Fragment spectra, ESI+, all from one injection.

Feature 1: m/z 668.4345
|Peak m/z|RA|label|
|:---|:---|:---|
|84.0818|5||
|86.0969|13|C5H12N+|
|110.0710|5|C5H8N3+|
|120.0803|11||
|136.0760|13|C8H10NO+|
|147.0766|14|C5H11N2O3+|
|185.1648|16|C10H21N2O+|
|199.1779|6||
|213.0837|6|C4H13N4O6+|
|213.1589|54|C11H21N2O2+|
|214.1631|5||
|215.1392|5|C10H19N2O3+|
|227.1742|9||
|244.1288|100|C10H18N3O4+|
|245.1297|15||
|305.1477|6||
|326.2444|47|C17H32N3O3+|
|327.2475|11||
|343.1978|10|C15H27N4O5+|
|425.3117|7||
|482.2338|6|C20H32N7O7+|
|510.2259|4||
Annotation: C32H58N7O8+; most likely C32H57N7O8 as [M+H]+. No structure assigned. (p = 0.89). Retention time: 3.8 min.

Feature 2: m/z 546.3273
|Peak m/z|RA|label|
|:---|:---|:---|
|70.0653|9|C4H8N+|
|86.0976|30||
|120.0814|40||
|133.0612|8|C4H9N2O3+|
|136.0756|9|C8H10NO+|
|159.0911|15|C10H11N2+|
|185.1658|9|C10H21N2O+|
|187.1071|100|C8H15N2O3+|
|188.1093|11||
|199.1822|9||
|201.1241|16|C9H17N2O3+|
|215.1392|9|C10H19N2O3+|
|219.1483|42|C13H19N2O+|
|229.1186|13|C10H17N2O4+|
|235.1125|7|C17H15O+|
|247.1445|31|C14H19N2O2+|
|255.1495|8|C16H19N2O+|
|263.1400|9|C14H19N2O3+|
|272.1747|34|C16H22N3O+|
|273.1817|9|C13H25N2O4+|
|300.1610|13|C21H20N2+•|
|373.0979|12||
Annotation: Ion formula probably C28H44N5O6+. This spectrum alone may not be enough to confirm it. (p = 0.62). Retention time: 3.9 min.

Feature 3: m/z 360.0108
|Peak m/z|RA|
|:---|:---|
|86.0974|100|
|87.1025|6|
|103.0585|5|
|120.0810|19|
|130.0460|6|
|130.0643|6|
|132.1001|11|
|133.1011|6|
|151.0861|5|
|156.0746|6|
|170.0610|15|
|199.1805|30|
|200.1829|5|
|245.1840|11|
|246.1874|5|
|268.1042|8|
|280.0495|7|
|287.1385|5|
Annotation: Small ions: 133.1011 C10H13+. Retention time: 4.0 min.

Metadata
Source: Mus musculus
Mass spectrometer: maXis
Preparation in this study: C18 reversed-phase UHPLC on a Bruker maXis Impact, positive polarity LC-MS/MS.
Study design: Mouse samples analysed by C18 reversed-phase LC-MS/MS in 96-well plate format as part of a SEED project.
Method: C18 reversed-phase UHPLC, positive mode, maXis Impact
Data set: SEED - select analysis files
Keywords: SEED
MassIVE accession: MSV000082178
